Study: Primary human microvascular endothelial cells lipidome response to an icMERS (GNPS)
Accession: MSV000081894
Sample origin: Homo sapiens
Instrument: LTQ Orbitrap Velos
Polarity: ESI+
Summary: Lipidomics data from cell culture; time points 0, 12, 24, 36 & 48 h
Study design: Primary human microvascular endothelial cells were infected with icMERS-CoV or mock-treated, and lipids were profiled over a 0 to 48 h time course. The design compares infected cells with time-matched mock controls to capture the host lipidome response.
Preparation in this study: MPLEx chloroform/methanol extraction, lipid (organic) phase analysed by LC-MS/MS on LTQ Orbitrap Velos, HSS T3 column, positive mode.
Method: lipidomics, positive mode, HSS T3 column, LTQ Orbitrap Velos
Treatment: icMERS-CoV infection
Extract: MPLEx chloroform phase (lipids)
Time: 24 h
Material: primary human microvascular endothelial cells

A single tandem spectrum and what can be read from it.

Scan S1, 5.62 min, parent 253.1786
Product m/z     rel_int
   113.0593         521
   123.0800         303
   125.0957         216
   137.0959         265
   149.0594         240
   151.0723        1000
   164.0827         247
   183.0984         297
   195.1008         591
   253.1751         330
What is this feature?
Fragments with one fitting formula: 137.0959 C9H13O+, 125.0957 C8H13O+, 123.0800 C8H11O+, 113.0593 C6H9O2+.
